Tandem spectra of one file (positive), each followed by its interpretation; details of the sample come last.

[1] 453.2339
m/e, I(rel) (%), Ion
84.0496, 15, 
86.0978, 15, 
155.1218, 12, 
197.1283, 100, C10H17N2O2+
225.1271, 5, C16H17O+
407.2324, 13, C20H31N4O5+ (loss of CH2O2)
Call: Tentative composition C21H33N4O7+. Eluted at 16.2 min.

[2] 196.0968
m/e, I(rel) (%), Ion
53.0422, 4, 
55.0574, 9, 
66.0393, 4, 
67.0450, 4, 
68.0515, 11, 
77.0433, 4, 
80.0515, 17, 
89.0397, 4, C7H5+
90.0448, 3, 
92.0517, 5, 
94.0308, 8, 
94.0670, 8, 
96.0439, 13, C5H6NO+
106.0654, 13, C7H8N+ (loss of C3H6O3)
107.0705, 11, C4H11O3+ (loss of C6H3N)
117.0565, 49, C8H7N+•
122.0964, 35, C8H12N+ (loss of C2H2O3)
130.0642, 10, 
131.0682, 6, 
131.0757, 7, 
132.0809, 100, C9H10N+ (loss of CH2O2 + H2O)
150.0894, 41, 
168.1044, 4, 
Call: Tentative composition C10H14NO3+. Another ion of the same compound would help confirm this. Eluted at 16.3 min.

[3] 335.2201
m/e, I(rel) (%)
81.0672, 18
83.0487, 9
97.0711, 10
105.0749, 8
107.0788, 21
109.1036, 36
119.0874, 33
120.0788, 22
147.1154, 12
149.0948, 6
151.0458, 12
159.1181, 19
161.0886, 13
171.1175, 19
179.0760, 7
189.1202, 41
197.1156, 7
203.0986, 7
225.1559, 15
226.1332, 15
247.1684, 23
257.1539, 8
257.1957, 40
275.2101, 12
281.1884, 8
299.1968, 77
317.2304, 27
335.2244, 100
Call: Neutral losses: 3 H2O to 281.1884. Fragments with one fitting formula: 171.1175 C13H15+. No formula scored well. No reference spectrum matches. Eluted at 16.3 min.

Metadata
Source given for the study: vinegar
Instrument: Agilent 5977B,  TripleTOF5600
Material: commercial vinegar
Title: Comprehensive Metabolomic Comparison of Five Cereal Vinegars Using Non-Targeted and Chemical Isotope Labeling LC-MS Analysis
Keywords: GC-MS, LC-MS
MassIVE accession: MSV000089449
